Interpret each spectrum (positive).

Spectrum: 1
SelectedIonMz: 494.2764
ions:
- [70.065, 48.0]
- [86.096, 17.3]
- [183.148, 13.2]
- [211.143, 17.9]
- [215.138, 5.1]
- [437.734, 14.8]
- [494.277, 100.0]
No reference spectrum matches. Formula: undetermined. Fragments with one fitting formula: 86.096 C5H12N+, 70.065 C4H8N+. tR 5.4 min.

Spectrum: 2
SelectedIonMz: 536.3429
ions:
- [70.065, 41.5, "C4H8N+"]
- [116.070, 17.8, "C5H10NO2+"]
- [126.054, 1.5]
- [183.148, 100.0, "C10H19N2O+"]
- [211.143, 49.7, "C11H19N2O2+"]
- [215.138, 11.7, "C10H19N2O3+"]
- [229.154, 12.3, "C11H21N2O3+"]
- [326.207, 28.9]
- [421.280, 14.6, "C22H37N4O4+"]
- [536.343, 71.6, "C27H46N5O6+ precursor"]
[M+H]+ of C27H45N5O6; a weak lead is CCC(C)C(NC(=O)C1CCCN1C(=O)C(CC(C)C)NC(=O)C1CCCN1)C(=O)N1CCCC1C(=O)O or something close to it. Likely class: Polypeptides. tR 5.4 min.
Possible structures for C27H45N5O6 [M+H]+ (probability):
  CCC(C)C(NC(=O)C1CCCN1C(=O)C(CC(C)C)NC(=O)C1CCCN1)C(=O)N1CCCC1C(=O)O (41%)
  CCC(C)C(NC(=O)C1CCCN1)C(=O)N1CCCC1C(=O)NC(CC(C)C)C(=O)N1CCCC1C(=O)O (in silico) (3%)
  none of these (56%)

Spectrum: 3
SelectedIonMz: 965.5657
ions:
- [70.064, 4.2, "C4H8N+"]
- [86.096, 2.4, "C5H12N+"]
- [126.054, 2.0, "C6H8NO2+"]
- [183.148, 10.5, "C10H19N2O+"]
- [211.143, 16.7, "C11H19N2O2+"]
- [212.146, 2.3]
- [215.138, 7.9, "C10H19N2O3+"]
- [230.113, 2.1]
- [308.196, 15.2]
- [309.198, 2.4]
- [312.191, 1.7]
- [316.186, 3.2]
- [331.160, 2.9]
- [391.233, 4.2]
- [393.285, 3.4]
- [409.244, 8.1]
- [410.246, 1.8]
- [421.279, 5.8]
- [426.233, 1.7]
- [440.250, 2.6]
- [504.316, 2.7]
- [519.291, 2.1]
- [522.328, 4.9]
- [537.302, 7.5]
- [541.297, 4.4]
- [620.339, 4.6]
- [632.374, 2.0]
- [638.350, 10.7]
- [650.386, 6.6]
- [707.408, 1.6]
- [723.438, 2.4]
- [733.423, 4.7]
- [751.433, 10.5]
- [755.428, 1.6]
- [852.480, 10.5]
- [965.564, 100.0, "C45H77N10O13+ precursor"]
[M+H]+ of C45H76N10O13; a weak lead is CCC(C)C(N)C(=O)N1CCCC1C(=O)N1CCCC1C(=O)NC(CC(C)C)C(=O)NC(C(=O)NC(CCC(N)=O)C(=O)NC(C(=O)N1CCCC1C(=O)NC(C(=O)O)C(C)C)C(C)O)C(C)O or something close to it. Likely class: Polypeptides. tR 5.4 min.
Possible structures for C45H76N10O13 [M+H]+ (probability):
  CCC(C)C(N)C(=O)N1CCCC1C(=O)N1CCCC1C(=O)NC(CC(C)C)C(=O)NC(C(=O)NC(CCC(N)=O)C(=O)NC(C(=O)N1CCCC1C(=O)NC(C(=O)O)C(C)C)C(C)O)C(C)O (51%)
  none of these (49%)

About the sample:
Source: Burkholderia cenocepacia
Instrument: impact II
Preparation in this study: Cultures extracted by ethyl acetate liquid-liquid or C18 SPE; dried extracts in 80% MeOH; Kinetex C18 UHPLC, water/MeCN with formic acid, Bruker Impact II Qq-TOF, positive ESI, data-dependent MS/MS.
Extract: C18 solid-phase extraction
Strain: K56-2
Dose: 30 uM
Time: 48 h
Medium: LB
Dataset: Burkholderia trimethoprim SCFM2vsLB
Tags: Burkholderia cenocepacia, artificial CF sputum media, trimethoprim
